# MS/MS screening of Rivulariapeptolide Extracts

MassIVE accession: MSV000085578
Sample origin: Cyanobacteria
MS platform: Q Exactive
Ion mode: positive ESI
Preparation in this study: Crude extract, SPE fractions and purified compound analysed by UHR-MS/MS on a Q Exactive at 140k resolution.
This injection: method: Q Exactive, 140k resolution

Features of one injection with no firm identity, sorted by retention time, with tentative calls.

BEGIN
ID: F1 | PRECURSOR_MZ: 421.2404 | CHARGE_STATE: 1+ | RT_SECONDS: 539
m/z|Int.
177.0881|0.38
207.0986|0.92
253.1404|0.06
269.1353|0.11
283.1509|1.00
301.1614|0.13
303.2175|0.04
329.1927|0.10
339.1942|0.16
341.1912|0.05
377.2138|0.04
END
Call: [M+H]+ of C16H32N6O7, probably COCOCN(COC)c1nc(N(COC)COC)nc(N(COC)COC)n1. Class: Organonitrogen compounds. Estimated probability 0.74.
Peak formulas, by exact mass: 177.0881 C7H9N6+; 253.1404 C9H21N2O6+ (C7H12N4O lost); 269.1353 C9H21N2O7+ (C7H12N4 lost); 283.1509 C10H23N2O7+ (C6H10N4 lost); 301.1614 C11H21N6O4+ (C5H12O3 lost); 329.1927 C13H25N6O4+ (C3H8O3 lost); 377.2138 C14H29N6O6+ (C2H4O lost)
Ranked candidates for C16H32N6O7 [M+H]+: COCOCN(COC)c1nc(N(COC)COC)nc(N(COC)COC)n1: 74%; other: 26%

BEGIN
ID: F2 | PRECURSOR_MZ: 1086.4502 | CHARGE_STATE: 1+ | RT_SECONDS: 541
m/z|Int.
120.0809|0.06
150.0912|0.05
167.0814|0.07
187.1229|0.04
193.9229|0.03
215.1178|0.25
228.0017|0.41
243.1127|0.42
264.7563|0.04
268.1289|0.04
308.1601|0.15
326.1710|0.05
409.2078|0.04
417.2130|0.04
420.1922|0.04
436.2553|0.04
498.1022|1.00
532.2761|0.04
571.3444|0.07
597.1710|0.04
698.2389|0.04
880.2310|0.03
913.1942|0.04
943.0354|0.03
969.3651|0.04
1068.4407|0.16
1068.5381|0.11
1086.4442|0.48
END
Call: Precursor loses H2O to 1068.4407. Small ions: 167.0814 C8H11N2O2+, 150.0912 C9H12NO+, 120.0809 C8H10N+. No formula scored well. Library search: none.

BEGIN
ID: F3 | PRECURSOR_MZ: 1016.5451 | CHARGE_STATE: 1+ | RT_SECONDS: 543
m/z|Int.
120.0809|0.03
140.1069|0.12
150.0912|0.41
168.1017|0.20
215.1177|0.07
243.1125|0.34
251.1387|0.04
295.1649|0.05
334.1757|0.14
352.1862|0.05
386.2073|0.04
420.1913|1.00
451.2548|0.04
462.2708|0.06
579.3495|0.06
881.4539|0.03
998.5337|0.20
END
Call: Precursor loses H2O to 998.5337. Small ions: 150.0912 C9H12NO+, 140.1069 C8H14NO+. No formula scored well. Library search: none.

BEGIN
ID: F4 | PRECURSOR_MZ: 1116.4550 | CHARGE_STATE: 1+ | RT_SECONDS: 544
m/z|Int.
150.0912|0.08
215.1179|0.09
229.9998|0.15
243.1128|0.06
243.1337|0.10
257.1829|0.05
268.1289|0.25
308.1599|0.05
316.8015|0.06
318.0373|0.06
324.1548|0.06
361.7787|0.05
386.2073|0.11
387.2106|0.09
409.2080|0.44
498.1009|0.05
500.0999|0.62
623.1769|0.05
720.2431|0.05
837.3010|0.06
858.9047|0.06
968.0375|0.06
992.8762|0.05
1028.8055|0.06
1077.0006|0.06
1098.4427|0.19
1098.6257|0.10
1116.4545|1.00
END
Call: Precursor loses H2O to 1098.4427. Small ions: 150.0912 C9H12NO+. No formula scored well. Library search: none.

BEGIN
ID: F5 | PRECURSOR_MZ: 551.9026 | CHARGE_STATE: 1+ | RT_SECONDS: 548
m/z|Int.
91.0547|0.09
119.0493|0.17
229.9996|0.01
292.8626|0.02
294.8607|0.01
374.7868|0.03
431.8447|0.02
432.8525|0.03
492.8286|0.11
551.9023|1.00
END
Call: Precursor loses C3H9N to 492.8286. Small ions: 91.0547 C7H7+. Possible markers: 91.0547 (benzyl or tropylium). No formula scored well. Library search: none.

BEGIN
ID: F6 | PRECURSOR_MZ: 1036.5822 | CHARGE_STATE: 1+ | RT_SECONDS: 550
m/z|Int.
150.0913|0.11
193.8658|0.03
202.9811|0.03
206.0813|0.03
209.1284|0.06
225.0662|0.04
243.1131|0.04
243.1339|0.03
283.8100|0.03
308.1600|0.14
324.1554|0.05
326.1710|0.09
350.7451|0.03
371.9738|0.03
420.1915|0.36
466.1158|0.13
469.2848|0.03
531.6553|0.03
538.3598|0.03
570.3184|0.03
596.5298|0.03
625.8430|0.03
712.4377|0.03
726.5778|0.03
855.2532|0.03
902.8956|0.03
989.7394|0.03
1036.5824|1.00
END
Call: Small ions: 150.0913 C9H12NO+. No formula scored well. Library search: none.

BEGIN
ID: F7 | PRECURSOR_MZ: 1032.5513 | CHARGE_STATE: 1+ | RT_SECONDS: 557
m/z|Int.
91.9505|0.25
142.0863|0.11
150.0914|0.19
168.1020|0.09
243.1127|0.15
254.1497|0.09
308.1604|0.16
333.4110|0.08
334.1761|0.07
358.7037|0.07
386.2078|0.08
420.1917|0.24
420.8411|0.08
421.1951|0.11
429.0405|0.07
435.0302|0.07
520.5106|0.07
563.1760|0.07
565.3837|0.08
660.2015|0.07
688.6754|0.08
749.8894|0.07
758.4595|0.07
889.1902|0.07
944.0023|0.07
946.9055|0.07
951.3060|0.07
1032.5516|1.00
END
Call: Small ions: 168.1020 C9H14NO2+, 150.0914 C9H12NO+, 142.0863 C7H12NO2+. No formula scored well. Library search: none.

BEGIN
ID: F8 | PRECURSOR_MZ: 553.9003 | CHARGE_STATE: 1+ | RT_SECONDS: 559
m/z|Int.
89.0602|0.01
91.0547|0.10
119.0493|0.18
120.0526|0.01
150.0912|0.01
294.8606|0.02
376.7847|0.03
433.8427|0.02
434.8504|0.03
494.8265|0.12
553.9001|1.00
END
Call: Precursor loses C3H9N to 494.8265. Small ions: 91.0547 C7H7+. Possible markers: 91.0547 (benzyl or tropylium). No formula scored well. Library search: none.
